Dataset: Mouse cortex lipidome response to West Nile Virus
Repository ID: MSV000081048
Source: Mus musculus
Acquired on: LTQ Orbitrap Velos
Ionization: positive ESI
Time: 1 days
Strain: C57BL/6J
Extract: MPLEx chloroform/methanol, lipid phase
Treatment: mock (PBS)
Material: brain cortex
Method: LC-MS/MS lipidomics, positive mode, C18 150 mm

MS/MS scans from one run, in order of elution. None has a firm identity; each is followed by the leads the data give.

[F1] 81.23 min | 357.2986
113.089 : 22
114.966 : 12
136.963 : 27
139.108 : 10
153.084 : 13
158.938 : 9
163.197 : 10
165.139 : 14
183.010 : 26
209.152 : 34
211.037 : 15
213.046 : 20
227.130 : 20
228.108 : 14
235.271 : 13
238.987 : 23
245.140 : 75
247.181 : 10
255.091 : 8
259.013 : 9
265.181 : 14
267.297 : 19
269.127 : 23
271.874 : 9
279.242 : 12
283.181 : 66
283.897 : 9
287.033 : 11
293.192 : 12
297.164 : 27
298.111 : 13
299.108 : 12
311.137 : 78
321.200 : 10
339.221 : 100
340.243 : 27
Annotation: Tentative composition C21H41O4+. A better scan would help confirm this. Much of the strong signal is not assigned to this ion.

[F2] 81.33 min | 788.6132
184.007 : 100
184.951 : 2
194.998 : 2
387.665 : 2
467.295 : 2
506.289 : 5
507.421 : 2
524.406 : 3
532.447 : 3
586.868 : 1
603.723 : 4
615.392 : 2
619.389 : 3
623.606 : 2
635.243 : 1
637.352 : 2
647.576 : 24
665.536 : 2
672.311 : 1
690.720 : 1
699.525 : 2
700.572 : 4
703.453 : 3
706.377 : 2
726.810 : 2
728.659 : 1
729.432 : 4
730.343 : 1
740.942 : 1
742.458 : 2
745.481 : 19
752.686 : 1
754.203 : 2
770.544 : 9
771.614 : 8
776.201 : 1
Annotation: A weak lead: PC 36:1, C44H86NO8P, [M+H]+. Confidence 0.56.
Peak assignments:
- m/z 506.289 C24H45NO8P+

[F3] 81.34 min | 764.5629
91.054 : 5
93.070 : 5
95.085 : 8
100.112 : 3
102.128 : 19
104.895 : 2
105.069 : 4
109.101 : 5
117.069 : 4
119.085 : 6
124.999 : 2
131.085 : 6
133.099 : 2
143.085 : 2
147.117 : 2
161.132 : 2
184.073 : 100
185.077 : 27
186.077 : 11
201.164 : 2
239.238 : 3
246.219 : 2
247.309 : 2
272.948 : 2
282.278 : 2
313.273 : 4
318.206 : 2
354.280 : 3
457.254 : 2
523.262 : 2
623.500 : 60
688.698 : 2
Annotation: By mass alone: 131.085 C10H11+, 119.085 C9H11+, 102.128 C6H16N+, 95.085 C7H11+, 91.054 C7H7+. Formula: undetermined. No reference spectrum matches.

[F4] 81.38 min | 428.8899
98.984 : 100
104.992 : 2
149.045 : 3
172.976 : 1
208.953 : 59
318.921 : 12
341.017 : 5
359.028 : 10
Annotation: Likely Tris(1,3-dichloro-2-propyl) phosphate, O=P(OC(CCl)CCl)(OC(CCl)CCl)OC(CCl)CCl or a close isomer (C9H15Cl6O4P, [M+H]+). Confidence 0.77.
Peak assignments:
- m/z 208.953 C3H8Cl2O4P+
Chance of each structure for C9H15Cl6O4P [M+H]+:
- Tris(1,3-dichloro-2-propyl) phosphate, O=P(OC(CCl)CCl)(OC(CCl)CCl)OC(CCl)CCl (0.49)
- not listed (0.51)

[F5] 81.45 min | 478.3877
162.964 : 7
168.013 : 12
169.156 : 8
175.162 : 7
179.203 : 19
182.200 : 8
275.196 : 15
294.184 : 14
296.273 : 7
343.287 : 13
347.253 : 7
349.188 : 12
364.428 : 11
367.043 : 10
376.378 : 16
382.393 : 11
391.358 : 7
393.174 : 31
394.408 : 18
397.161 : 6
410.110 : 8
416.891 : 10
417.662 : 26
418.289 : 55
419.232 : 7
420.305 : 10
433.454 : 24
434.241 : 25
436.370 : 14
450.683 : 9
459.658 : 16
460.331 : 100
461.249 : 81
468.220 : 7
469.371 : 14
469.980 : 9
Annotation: Tentative composition C29H52NO4+. A better scan would help confirm this.

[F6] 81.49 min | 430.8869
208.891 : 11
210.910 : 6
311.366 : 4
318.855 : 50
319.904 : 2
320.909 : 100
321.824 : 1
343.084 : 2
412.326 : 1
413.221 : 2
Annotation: Ranked ion formulas (unconfirmed): C8H9BrNaO12S+, score 0.71. Top candidate: [M+Na]+ of C8H9BrO12S. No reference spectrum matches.

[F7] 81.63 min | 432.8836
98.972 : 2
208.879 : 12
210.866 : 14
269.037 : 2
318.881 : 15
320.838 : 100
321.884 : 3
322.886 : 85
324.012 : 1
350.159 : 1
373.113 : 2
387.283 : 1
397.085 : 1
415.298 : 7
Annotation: Likely inorganic or metal-containing ion. Confidence 0.65.

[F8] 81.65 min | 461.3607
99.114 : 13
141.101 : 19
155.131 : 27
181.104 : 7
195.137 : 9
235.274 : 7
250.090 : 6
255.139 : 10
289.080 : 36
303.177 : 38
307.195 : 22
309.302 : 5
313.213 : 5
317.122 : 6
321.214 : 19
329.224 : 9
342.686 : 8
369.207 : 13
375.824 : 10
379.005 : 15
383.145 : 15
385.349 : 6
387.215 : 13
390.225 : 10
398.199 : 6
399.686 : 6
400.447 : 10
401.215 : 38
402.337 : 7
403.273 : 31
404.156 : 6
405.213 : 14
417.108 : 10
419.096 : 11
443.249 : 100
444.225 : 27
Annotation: Tentative composition C29H49O4+. Another ion of the same compound would help confirm this. Much of the strong signal is not assigned to this ion.

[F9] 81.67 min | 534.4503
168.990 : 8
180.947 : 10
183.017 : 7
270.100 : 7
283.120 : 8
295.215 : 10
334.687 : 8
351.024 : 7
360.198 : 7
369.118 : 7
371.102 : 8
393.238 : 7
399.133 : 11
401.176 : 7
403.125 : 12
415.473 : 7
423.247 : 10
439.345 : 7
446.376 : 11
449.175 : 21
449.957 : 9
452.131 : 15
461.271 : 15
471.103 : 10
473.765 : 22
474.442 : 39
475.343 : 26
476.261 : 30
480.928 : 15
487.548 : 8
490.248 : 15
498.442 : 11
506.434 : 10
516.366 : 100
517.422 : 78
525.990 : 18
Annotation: Tentative composition C33H60NO4+.

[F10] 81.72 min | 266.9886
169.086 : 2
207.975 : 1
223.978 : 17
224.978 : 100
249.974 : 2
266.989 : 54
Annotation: Likely inorganic or metal-containing ion. Confidence 0.80.

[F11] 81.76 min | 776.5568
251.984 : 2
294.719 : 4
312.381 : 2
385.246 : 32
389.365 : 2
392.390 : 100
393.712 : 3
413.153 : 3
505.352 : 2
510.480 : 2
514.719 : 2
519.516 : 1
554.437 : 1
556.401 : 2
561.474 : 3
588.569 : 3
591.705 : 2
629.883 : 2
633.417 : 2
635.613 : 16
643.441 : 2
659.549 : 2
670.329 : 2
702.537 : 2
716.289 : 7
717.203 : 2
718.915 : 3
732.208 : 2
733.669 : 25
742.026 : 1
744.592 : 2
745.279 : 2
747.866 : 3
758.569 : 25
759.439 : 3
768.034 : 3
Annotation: A weak lead: PE 40:5, C45H80NO8P, [M+H-H2O]+. Confidence 0.56.
Peak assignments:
- m/z 392.390 C26H50NO+

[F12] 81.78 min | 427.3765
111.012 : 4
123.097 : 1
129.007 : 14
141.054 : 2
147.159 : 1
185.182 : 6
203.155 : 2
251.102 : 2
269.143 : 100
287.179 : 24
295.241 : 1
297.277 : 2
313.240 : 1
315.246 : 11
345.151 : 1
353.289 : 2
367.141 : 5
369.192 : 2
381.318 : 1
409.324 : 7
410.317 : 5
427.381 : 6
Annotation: Composition C26H51O4+; not identified further. A better scan would help confirm this. Much of the strong signal is not assigned to this ion.

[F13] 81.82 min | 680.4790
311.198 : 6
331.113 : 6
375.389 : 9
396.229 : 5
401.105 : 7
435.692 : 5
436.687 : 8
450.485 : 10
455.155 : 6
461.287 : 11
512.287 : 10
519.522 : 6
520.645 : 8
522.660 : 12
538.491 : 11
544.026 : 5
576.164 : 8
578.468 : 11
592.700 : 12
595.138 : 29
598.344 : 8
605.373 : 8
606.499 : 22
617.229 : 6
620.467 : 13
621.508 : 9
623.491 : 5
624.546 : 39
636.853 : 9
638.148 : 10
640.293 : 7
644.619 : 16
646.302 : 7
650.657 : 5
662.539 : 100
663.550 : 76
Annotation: Tentative composition C42H67NO4P+. Another ion of the same compound would help confirm this. Much of the strong signal is not assigned to this ion.

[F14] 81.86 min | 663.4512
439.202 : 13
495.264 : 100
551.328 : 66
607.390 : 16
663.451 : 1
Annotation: Likely Tris(2,4-di-tert-butylphenyl)phosphate, CC(C)(C)c1ccc(OP(=O)(Oc2ccc(C(C)(C)C)cc2C(C)(C)C)Oc2ccc(C(C)(C)C)cc2C(C)(C)C)c(C(C)(C)C)c1 (C42H63O4P, [M+H]+). Likely class: Organic phosphoric acids and derivatives. Confidence 0.80.
Peak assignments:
- m/z 663.451 precursor
- m/z 607.390 C38H56O4P+
- m/z 551.328 C34H48O4P+
- m/z 495.264 C30H40O4P+
- m/z 439.202 C26H32O4P+
Chance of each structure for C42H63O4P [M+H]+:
- Tris(2,4-di-tert-butylphenyl)phosphate, CC(C)(C)c1ccc(OP(=O)(Oc2ccc(C(C)(C)C)cc2C(C)(C)C)Oc2ccc(C(C)(C)C)cc2C(C)(C)C)c(C(C)(C)C)c1 (0.80)
- tris(3,5-ditert-butylphenyl) phosphate, CC(C)(C)c1cc(OP(=O)(Oc2cc(C(C)(C)C)cc(C(C)(C)C)c2)Oc2cc(C(C)(C)C)cc(C(C)(C)C)c2)cc(C(C)(C)C)c1 (0.04)
- not listed (0.16)

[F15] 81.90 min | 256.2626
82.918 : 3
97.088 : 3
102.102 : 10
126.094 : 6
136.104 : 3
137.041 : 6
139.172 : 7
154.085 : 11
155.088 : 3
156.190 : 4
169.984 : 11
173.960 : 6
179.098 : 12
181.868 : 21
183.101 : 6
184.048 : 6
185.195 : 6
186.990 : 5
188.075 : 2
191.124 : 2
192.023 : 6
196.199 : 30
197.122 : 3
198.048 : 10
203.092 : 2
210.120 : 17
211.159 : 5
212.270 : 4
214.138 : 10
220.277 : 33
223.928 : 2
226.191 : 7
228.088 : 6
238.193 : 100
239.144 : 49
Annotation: Tentative composition C16H34NO+.
